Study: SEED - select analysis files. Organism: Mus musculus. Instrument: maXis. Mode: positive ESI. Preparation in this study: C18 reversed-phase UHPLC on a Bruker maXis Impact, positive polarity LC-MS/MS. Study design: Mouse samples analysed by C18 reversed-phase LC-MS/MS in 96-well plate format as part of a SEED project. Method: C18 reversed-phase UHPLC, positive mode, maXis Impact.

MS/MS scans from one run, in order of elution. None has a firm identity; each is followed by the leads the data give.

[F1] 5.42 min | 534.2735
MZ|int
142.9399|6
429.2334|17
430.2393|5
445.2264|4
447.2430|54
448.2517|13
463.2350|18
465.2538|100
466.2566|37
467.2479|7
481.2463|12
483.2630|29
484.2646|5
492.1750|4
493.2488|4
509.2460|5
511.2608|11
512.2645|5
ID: Candidate ion formulas, none certain: C28H40NO9+, score 0.13.

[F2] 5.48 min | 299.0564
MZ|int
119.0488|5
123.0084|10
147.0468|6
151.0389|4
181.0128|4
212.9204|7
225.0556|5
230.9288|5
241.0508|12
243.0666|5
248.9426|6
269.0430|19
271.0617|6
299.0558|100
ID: The ion is C16H11O6+. Class: Isoflavonoids.
Peaks:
  119.0488 C8H7O+
  151.0389 C8H7O3+
  225.0556 C14H9O3+ loss of C2H2O3
  241.0508 C14H9O4+ loss of C2H2O2
  243.0666 C14H11O4+ loss of C2O2
  271.0617 C15H11O5+ loss of CO
  299.0558 C16H11O6+ precursor

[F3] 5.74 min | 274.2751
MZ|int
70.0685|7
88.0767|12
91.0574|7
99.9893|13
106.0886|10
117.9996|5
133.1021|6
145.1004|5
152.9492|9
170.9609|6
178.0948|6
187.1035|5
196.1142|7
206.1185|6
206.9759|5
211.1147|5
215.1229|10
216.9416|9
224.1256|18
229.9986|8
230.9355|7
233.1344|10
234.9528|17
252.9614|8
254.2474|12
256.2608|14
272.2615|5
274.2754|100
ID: Best ion formula, uncertain: C16H36NO2+.

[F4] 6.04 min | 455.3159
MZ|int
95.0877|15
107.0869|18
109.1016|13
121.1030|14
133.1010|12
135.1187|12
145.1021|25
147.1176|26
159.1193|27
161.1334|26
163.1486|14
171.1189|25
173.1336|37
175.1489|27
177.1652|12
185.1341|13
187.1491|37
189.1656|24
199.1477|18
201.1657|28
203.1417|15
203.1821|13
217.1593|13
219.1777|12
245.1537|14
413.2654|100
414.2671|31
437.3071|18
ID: Best ion formula, uncertain: C29H43O4+. A better scan would help confirm this.
Peaks:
  95.0877 C7H11+
  107.0869 C8H11+
  109.1016 C8H13+
  121.1030 C9H13+
  133.1010 C10H13+
  135.1187 C10H15+
  145.1021 C11H13+
  147.1176 C11H15+
  159.1193 C12H15+
  161.1334 C12H17+
  163.1486 C12H19+
  171.1189 C13H15+
  173.1336 C13H17+
  175.1489 C13H19+
  177.1652 C13H21+
  185.1341 C14H17+
  187.1491 C14H19+
  189.1656 C14H21+
  201.1657 C15H21+
  203.1821 C15H23+
  217.1593 C15H21O+
  219.1777 C15H23O+
  245.1537 C16H21O2+
  437.3071 C29H41O3+ loss of H2O

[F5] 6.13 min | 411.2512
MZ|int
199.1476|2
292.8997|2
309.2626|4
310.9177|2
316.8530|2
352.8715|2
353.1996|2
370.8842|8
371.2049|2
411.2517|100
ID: Best ion formula, uncertain: C24H36NaO4+. A better scan would help confirm this.

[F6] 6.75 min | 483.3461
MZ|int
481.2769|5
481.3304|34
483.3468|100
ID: Best ion formula, uncertain: C29H48NaO4+. This ion alone may not settle the call.

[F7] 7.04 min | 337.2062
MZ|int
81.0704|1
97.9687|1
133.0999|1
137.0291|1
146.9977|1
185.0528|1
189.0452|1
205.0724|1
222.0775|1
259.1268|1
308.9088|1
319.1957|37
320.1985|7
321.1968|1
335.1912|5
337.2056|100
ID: Likely formula C19H29ClN2O ([M+H]+, ion C19H30ClN2O+). A better scan would help confirm this.
Peaks:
  319.1957 C19H28ClN2+ loss of H2O
  337.2056 C19H30ClN2O+ precursor
Ranked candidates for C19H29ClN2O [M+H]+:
  CN1CCN(CC(c2cccc(Cl)c2)C2(O)CCCCC2)CC1 37%
  something else 63%

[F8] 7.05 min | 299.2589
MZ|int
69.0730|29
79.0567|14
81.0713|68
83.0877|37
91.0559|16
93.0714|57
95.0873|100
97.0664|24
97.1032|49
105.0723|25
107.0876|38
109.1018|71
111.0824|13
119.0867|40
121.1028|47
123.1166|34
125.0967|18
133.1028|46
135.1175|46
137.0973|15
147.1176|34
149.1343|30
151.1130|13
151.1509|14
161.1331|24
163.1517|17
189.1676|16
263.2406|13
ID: Tentatively the lipid FA 18:1;O (C18H34O3, [M+H]+).
Peaks:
  81.0713 C6H9+
  83.0877 C6H11+
  91.0559 C7H7+
  93.0714 C7H9+
  95.0873 C7H11+
  97.0664 C6H9O+
  97.1032 C7H13+
  107.0876 C8H11+
  109.1018 C8H13+
  111.0824 C7H11O+
  119.0867 C9H11+
  121.1028 C9H13+
  123.1166 C9H15+
  125.0967 C8H13O+
  133.1028 C10H13+
  135.1175 C10H15+
  137.0973 C9H13O+
  147.1176 C11H15+
  149.1343 C11H17+
  151.1130 C10H15O+
  151.1509 C11H19+
  161.1331 C12H17+
  263.2406 C18H31O+ loss of 2 H2O
